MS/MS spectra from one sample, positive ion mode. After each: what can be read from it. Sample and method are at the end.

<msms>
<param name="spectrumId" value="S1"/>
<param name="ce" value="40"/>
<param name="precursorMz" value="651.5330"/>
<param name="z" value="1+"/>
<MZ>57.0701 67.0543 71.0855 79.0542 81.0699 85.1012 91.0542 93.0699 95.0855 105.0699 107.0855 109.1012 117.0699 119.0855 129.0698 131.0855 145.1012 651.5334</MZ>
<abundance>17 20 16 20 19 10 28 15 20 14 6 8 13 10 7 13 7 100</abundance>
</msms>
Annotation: Tentative composition C43H71O4+. Observed at 12.0 min.
Peaks: m/z 651.5334 C43H71O4+ precursor | m/z 145.1012 C11H13+ | m/z 131.0855 C10H11+ | m/z 129.0698 C10H9+ | m/z 119.0855 C9H11+ | m/z 117.0699 C9H9+ | m/z 109.1012 C8H13+ | m/z 107.0855 C8H11+ | m/z 105.0699 C8H9+ | m/z 95.0855 C7H11+ | m/z 93.0699 C7H9+ | m/z 91.0542 C7H7+ | m/z 85.1012 C6H13+ | m/z 81.0699 C6H9+ | m/z 79.0542 C6H7+ | m/z 71.0855 C5H11+ | m/z 67.0543 C5H7+ | m/z 57.0701 C4H9+

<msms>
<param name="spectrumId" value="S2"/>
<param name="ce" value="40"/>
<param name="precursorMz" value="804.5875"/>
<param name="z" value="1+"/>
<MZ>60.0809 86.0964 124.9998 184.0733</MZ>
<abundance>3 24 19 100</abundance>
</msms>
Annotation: Tentative composition C47H83NO7P+. (p = 0.58). Observed at 12.0 min.
Peaks: m/z 86.0964 C5H12N+

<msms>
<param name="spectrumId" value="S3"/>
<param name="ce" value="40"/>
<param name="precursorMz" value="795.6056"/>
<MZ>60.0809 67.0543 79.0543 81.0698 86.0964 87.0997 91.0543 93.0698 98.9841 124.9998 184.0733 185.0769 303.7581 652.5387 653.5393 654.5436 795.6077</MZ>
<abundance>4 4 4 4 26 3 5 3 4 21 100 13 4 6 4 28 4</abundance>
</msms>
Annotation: Probably PC O-38:5, C46H84NO7P, as [M+H]+. What was isolated is the M+1 isotope of that ion. (p = 0.88) The spectrum may be mixed. Observed at 12.0 min.

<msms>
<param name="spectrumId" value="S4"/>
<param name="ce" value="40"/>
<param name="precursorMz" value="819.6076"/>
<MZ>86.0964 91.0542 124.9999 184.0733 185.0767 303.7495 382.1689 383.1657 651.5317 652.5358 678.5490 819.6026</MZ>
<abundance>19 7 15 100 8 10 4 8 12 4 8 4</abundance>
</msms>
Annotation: Probably PC O-40:7, C48H84NO7P, as [M+H]+. What was isolated is the M+1 isotope of that ion. (p = 0.85) The spectrum may be mixed. Observed at 12.0 min.

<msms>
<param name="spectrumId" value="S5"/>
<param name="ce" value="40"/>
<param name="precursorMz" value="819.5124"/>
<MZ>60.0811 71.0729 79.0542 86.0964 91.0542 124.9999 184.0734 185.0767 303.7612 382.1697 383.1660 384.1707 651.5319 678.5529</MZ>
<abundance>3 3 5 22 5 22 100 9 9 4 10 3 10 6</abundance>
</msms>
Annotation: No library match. No formula scored well. Low-mass fragments fit 86.0964 C5H12N+, 79.0542 C6H7+. The spectrum may be mixed. Observed at 12.0 min.

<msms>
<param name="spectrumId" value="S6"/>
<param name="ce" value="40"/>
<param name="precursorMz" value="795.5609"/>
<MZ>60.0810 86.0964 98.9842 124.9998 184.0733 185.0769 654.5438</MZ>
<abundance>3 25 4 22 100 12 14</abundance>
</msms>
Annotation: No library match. No formula scored well. Low-mass fragments fit 86.0964 C5H12N+. The spectrum may be mixed. Observed at 12.1 min.

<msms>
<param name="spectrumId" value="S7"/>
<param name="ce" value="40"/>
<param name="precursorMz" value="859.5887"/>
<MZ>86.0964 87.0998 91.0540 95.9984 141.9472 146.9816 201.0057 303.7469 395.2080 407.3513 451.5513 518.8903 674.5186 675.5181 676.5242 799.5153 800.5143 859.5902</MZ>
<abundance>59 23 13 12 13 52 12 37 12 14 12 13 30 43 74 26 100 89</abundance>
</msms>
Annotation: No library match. No formula scored well. Precursor loses C3H9N to 800.5143. Low-mass fragments fit 91.0540 C7H7+, 86.0964 C5H12N+. Commonly read as 86.0964 (leucine or isoleucine immonium), though other structures fit. Observed at 12.1 min.

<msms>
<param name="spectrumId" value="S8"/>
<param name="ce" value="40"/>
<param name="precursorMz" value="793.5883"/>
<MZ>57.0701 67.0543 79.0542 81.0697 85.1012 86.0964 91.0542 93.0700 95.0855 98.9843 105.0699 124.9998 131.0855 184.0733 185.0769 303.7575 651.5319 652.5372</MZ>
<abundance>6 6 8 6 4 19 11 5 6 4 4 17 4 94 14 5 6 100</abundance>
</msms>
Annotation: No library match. No formula scored well. Low-mass fragments fit 95.0855 C7H11+, 91.0542 C7H7+, 86.0964 C5H12N+, 81.0697 C6H9+, 79.0542 C6H7+, 67.0543 C5H7+, 57.0701 C4H9+. The spectrum may be mixed. Observed at 12.1 min.

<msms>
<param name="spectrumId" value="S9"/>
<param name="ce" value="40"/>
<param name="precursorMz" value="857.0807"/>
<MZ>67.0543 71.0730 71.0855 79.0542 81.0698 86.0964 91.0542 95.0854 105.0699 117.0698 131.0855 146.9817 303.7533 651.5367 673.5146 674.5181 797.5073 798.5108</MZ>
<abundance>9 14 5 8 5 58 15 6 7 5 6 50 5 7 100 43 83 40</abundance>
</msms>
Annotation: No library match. No formula scored well. Low-mass fragments fit 131.0855 C10H11+, 105.0699 C8H9+, 95.0854 C7H11+, 91.0542 C7H7+, 86.0964 C5H12N+, 81.0698 C6H9+, 79.0542 C6H7+, 71.0855 C5H11+, 67.0543 C5H7+. Commonly read as 86.0964 (leucine or isoleucine immonium), though other structures fit. The spectrum may be mixed. Observed at 12.1 min.

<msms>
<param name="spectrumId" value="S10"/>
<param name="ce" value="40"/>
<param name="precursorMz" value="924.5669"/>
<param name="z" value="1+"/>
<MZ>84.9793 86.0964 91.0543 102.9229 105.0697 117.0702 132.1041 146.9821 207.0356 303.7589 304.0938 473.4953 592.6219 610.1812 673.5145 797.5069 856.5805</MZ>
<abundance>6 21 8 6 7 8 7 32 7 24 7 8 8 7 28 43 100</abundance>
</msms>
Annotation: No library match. No formula scored well. Low-mass fragments fit 117.0702 C9H9+, 105.0697 C8H9+, 91.0543 C7H7+, 86.0964 C5H12N+. Commonly read as 86.0964 (leucine or isoleucine immonium), though other structures fit. Observed at 12.1 min.

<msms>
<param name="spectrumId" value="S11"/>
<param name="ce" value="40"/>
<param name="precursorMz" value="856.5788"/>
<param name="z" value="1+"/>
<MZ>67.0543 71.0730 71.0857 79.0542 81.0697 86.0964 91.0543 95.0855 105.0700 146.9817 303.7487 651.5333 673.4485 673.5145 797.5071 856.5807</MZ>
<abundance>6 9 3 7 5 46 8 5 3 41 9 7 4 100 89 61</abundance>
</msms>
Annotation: C48H84NNaO8P+; most likely C48H84NO8P as [M+Na]+. No structure assigned. Class: Glycerophospholipids. (p = 0.89). Observed at 12.1 min.
Peaks: m/z 856.5807 C48H84NNaO8P+ precursor | m/z 797.5071 C45H75NaO8P+ | m/z 146.9817 C2H5NaO4P+ | m/z 95.0855 C7H11+ | m/z 91.0543 C7H7+ | m/z 86.0964 C5H12N+ | m/z 81.0697 C6H9+ | m/z 79.0542 C6H7+ | m/z 67.0543 C5H7+

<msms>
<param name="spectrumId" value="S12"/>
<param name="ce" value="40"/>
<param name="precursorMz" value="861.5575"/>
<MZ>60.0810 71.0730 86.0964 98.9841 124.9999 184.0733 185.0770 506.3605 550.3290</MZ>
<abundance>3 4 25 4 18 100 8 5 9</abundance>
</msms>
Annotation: Likely multiply charged ion. This ion alone may not settle the call. (p = 0.90) The spectrum may be mixed. Observed at 12.1 min.

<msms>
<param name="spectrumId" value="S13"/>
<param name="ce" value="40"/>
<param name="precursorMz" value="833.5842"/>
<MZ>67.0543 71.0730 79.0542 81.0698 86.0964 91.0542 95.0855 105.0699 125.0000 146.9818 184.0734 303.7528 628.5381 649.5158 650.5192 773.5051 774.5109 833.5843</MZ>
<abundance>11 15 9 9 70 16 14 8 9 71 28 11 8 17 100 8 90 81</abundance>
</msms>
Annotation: [M+Na]+ of PC 38:4, C46H84NO8P. What was isolated is the M+1 isotope of that ion. (p = 0.90). Observed at 12.2 min.

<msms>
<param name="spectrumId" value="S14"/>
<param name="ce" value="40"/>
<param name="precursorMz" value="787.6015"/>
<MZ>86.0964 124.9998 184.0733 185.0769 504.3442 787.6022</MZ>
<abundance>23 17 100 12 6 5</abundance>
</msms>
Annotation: Composition C44H85NO8P+; not identified further. What was isolated is the M+1 isotope of that ion. (p = 0.97). Observed at 12.2 min.

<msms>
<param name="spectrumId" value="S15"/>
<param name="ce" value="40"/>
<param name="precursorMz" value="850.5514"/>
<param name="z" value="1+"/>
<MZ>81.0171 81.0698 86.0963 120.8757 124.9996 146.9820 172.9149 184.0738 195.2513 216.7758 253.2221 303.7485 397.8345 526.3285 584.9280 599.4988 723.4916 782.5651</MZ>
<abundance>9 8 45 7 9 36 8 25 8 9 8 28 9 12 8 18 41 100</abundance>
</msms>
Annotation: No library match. No formula scored well. Low-mass fragments fit 86.0963 C5H12N+, 81.0698 C6H9+. Observed at 12.2 min.

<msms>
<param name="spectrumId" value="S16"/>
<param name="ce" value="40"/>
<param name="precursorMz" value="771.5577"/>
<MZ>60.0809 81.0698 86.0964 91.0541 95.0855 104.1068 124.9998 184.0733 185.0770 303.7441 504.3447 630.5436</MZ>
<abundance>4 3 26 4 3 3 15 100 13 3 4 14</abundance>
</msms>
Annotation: Tentative composition C42H80N2O8P+. (p = 0.57) The spectrum may be mixed. Observed at 12.2 min.
Peaks: m/z 630.5436 C40H72NO4+ | m/z 504.3447 C26H51NO6P+ | m/z 86.0964 C5H12N+

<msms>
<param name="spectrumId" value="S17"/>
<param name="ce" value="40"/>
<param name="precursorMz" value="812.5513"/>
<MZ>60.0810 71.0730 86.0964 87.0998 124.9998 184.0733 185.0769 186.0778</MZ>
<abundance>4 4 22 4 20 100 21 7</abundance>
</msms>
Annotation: Likely multiply charged ion. This ion alone may not settle the call. (p = 0.90) The spectrum may be mixed. Observed at 12.2 min.

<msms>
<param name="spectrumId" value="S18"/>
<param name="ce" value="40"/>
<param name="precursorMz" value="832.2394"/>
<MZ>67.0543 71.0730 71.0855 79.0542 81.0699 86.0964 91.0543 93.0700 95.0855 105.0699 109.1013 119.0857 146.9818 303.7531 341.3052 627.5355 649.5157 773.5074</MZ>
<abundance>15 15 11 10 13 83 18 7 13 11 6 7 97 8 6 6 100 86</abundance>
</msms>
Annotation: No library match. No formula scored well. Low-mass fragments fit 119.0857 C9H11+, 109.1013 C8H13+, 105.0699 C8H9+, 95.0855 C7H11+, 93.0700 C7H9+, 91.0543 C7H7+, 86.0964 C5H12N+, 81.0699 C6H9+, 79.0542 C6H7+, 71.0855 C5H11+, 67.0543 C5H7+. Commonly read as 91.0543 (benzyl or tropylium), though other structures fit. The spectrum may be mixed. Observed at 12.2 min.

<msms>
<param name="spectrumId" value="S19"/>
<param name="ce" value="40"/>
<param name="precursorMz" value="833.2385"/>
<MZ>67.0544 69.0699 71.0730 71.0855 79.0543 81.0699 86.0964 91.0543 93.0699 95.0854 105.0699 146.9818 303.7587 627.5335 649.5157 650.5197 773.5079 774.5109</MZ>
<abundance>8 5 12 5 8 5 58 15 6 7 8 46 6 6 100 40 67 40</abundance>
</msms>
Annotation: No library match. No formula scored well. Low-mass fragments fit 105.0699 C8H9+, 95.0854 C7H11+, 93.0699 C7H9+, 91.0543 C7H7+, 86.0964 C5H12N+, 81.0699 C6H9+, 79.0543 C6H7+, 71.0855 C5H11+, 67.0544 C5H7+. Commonly read as 91.0543 (benzyl or tropylium), 86.0964 (leucine or isoleucine immonium), though other structures fit. The spectrum may be mixed. Observed at 12.2 min.

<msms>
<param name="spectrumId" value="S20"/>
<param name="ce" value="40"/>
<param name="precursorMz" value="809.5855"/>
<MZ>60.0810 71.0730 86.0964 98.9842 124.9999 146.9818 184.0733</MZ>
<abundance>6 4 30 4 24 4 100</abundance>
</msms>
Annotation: Tentative composition C44H84NNaO8P+. What was isolated is the M+1 isotope of that ion. (p = 0.73) The spectrum may be mixed. Observed at 12.3 min.

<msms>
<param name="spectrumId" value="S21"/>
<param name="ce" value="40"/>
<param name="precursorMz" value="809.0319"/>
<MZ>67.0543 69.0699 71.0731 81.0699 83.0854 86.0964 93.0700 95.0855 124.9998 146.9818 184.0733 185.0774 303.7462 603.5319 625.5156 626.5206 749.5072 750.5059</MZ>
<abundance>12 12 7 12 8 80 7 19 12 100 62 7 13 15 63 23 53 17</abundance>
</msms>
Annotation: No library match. No formula scored well. Low-mass fragments fit 95.0855 C7H11+, 93.0700 C7H9+, 86.0964 C5H12N+, 83.0854 C6H11+, 81.0699 C6H9+, 69.0699 C5H9+, 67.0543 C5H7+. The spectrum may be mixed. Observed at 12.3 min.

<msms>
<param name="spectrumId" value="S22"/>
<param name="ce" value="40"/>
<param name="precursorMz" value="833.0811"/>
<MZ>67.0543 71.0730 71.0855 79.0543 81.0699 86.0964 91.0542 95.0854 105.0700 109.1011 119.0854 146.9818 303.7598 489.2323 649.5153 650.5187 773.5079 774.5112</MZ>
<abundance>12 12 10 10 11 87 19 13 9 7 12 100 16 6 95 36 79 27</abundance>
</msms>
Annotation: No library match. No formula scored well. Low-mass fragments fit 119.0854 C9H11+, 109.1011 C8H13+, 105.0700 C8H9+, 95.0854 C7H11+, 91.0542 C7H7+, 86.0964 C5H12N+, 81.0699 C6H9+, 79.0543 C6H7+, 71.0855 C5H11+, 67.0543 C5H7+. Commonly read as 91.0542 (benzyl or tropylium), 86.0964 (leucine or isoleucine immonium), though other structures fit. The spectrum may be mixed. Observed at 12.3 min.

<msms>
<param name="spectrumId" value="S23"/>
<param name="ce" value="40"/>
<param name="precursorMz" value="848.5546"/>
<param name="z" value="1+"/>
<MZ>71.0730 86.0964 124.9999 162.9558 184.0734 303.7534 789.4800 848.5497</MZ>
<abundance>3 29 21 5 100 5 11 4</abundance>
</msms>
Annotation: Probably PC 38:4, C46H84NO8P, as [M+K]+. This ion alone may not settle the call. (p = 0.88). Observed at 12.3 min.
Peaks: m/z 848.5497 C46H84KNO8P+ precursor | m/z 789.4800 C43H75KO8P+ | m/z 162.9558 C2H5KO4P+ | m/z 86.0964 C5H12N+

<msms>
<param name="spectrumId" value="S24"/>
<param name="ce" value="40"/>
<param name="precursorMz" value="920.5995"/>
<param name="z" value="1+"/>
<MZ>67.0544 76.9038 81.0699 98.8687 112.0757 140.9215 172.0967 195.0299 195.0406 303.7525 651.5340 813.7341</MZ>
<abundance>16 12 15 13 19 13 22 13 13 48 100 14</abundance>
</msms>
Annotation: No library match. No formula scored well. Low-mass fragments fit 112.0757 C6H10NO+, 81.0699 C6H9+, 67.0544 C5H7+. Observed at 12.3 min.

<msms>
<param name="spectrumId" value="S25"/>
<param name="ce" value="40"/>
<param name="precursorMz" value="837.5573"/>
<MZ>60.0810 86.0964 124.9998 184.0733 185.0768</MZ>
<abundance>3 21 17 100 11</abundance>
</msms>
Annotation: Likely multiply charged ion. This ion alone may not settle the call. (p = 0.90) The spectrum may be mixed. Observed at 12.3 min.

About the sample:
Organism or sample type: Homo sapiens
Acquired on: Thermo Q Exactive HF-X Orbitrap
Material: monocytes (cultured cells)
Method: reversed phase C18, positive mode
Treatment: beta-glucan
Sample: chromatography: Reversed phase; ACQUITY UPLC BEH C18 (100 x 2.1mm,1.7um); sample source: Cultured cells
Study: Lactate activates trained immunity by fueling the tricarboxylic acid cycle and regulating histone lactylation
